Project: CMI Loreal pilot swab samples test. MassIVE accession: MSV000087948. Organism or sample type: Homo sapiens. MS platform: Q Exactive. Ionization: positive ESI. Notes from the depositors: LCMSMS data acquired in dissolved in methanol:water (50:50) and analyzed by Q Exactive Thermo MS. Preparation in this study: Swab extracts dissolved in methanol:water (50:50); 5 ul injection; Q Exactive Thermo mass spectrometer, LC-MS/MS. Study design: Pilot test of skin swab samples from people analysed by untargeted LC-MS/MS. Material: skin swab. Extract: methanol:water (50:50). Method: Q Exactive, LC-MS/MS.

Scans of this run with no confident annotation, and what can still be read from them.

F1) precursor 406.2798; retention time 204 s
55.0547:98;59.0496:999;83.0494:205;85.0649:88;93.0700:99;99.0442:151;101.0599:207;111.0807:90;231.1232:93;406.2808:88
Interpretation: C20H40NO7+; most likely C20H36O7 as [M+NH4]+. No structure assigned.
Peaks:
55.0547 C4H7+
59.0496 C3H7O+
83.0494 C5H7O+
85.0649 C5H9O+
93.0700 C7H9+
99.0442 C5H7O2+
101.0599 C5H9O2+
111.0807 C7H11O+
231.1232 C11H19O5+
406.2808 C20H40NO7+ (precursor)

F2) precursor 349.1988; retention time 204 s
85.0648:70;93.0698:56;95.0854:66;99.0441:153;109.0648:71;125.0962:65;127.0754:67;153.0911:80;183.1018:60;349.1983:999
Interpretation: C18H30NaO5+; most likely C18H30O5 as [M+Na]+. No structure assigned. Another ion of the same compound would help confirm this.
Peaks:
85.0648 C5H9O+
93.0698 C7H9+
95.0854 C7H11+
99.0441 C5H7O2+
109.0648 C7H9O+
125.0962 C8H13O+
127.0754 C7H11O2+
153.0911 C9H13O2+
183.1018 C10H15O3+
349.1983 C18H30NaO5+ (precursor)

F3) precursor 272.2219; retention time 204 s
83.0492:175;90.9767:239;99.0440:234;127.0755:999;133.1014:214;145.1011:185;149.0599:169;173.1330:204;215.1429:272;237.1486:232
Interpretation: C15H30NO3+; most likely C15H26O3 as [M+NH4]+. No structure assigned.
Peaks:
83.0492 C5H7O+
99.0440 C5H7O2+
127.0755 C7H11O2+
133.1014 C10H13+
145.1011 C11H13+
173.1330 C13H17+

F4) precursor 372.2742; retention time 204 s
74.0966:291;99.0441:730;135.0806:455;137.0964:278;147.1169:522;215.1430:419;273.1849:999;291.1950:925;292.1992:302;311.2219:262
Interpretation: Tentative composition C20H38NO5+.
Peaks:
99.0441 C5H7O2+
135.0806 C9H11O+
137.0964 C9H13O+
147.1169 C11H15+
273.1849 C18H25O2+
291.1950 C18H27O3+
311.2219 C18H31O4+

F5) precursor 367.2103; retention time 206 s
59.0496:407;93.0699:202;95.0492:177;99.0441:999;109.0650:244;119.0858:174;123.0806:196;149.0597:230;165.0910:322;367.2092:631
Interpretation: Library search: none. Formula candidates: C20H31O6+ (91% of fragment height). If C20H31O6+: fragment formulas: 165.0910 C10H13O2+, 149.0597 C9H9O2+, 123.0806 C8H11O+, 119.0858 C9H11+, 109.0650 C7H9O+, 99.0441 C5H7O2+, 95.0492 C6H7O+, 93.0699 C7H9+, 59.0496 C3H7O+.

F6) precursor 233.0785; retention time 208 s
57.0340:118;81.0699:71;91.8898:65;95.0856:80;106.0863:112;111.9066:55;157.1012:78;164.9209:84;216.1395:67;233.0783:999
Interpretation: Tentative composition C11H14NaO4+. The call may need more than this one scan.

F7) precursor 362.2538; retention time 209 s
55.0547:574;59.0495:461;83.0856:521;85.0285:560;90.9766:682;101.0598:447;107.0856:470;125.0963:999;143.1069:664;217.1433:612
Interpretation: C18H36NO6+; most likely C18H32O6 as [M+NH4]+. No structure assigned.
Peaks:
55.0547 C4H7+
59.0495 C3H7O+
83.0856 C6H11+
85.0285 C4H5O2+
101.0598 C5H9O2+
107.0856 C8H11+
125.0963 C8H13O+
143.1069 C8H15O2+
217.1433 C11H21O4+

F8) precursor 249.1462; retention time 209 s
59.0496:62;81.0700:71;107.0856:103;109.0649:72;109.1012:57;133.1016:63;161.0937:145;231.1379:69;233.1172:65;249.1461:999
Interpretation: Tentative composition C13H22NaO3+.
Peaks:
59.0496 C3H7O+
81.0700 C6H9+
107.0856 C8H11+
109.0649 C7H9O+
109.1012 C8H13+
133.1016 C10H13+
161.0937 C9H14NaO+
249.1461 C13H22NaO3+ (precursor)
Chance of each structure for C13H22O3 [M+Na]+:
34% Methyl dihydrojasmonate, CCCCCC1C(=O)CCC1CC(=O)OC
66% other

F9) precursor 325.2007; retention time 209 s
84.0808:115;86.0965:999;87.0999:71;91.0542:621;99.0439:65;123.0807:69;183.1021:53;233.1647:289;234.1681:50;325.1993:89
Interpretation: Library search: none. No confident formula. By mass alone: 123.0807 C8H11O+, 99.0439 C5H7O2+, 91.0542 C7H7+, 86.0965 C5H12N+, 84.0808 C5H10N+. Commonly read as 91.0542 (benzyl or tropylium), 86.0965 (leucine or isoleucine immonium), though other structures fit.

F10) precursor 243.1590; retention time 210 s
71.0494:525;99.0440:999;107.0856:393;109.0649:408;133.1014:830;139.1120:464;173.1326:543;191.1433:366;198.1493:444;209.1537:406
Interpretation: C13H23O4+; most likely C13H22O4 as [M+H]+. No structure assigned.
Peaks:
71.0494 C4H7O+
99.0440 C5H7O2+
107.0856 C8H11+
109.0649 C7H9O+
133.1014 C10H13+
139.1120 C9H15O+

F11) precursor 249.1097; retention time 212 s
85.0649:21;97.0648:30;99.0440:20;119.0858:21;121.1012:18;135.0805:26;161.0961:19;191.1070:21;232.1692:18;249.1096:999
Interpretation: Tentative composition C12H18NaO4+. This scan alone may not settle the call.
Peaks:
85.0649 C5H9O+
97.0648 C6H9O+
99.0440 C5H7O2+
119.0858 C9H11+
121.1012 C9H13+
135.0805 C9H11O+
161.0961 C11H13O+
191.1070 C12H15O2+
249.1096 C12H18NaO4+ (precursor)

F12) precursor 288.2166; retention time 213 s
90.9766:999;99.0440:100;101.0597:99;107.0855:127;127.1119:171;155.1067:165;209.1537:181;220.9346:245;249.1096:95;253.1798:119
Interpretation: C15H30NO4+; most likely C15H26O4 as [M+NH4]+. No structure assigned. Some main peaks are unassigned, so the spectrum may be mixed.

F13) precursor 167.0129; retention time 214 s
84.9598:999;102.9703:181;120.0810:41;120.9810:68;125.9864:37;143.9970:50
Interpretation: Likely inorganic or metal-containing ion.

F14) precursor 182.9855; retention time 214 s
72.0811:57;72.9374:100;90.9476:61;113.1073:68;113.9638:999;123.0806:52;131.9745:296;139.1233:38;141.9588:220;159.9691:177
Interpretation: Likely inorganic or metal-containing ion.

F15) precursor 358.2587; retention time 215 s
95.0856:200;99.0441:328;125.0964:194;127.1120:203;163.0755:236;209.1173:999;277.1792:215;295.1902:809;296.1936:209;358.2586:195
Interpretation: C19H36NO5+; most likely C19H32O5 as [M+NH4]+. No structure assigned.
Peaks:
95.0856 C7H11+
99.0441 C5H7O2+
125.0964 C8H13O+
127.1120 C8H15O+
163.0755 C10H11O2+
277.1792 C17H25O3+
295.1902 C17H27O4+
358.2586 C19H36NO5+ (precursor)
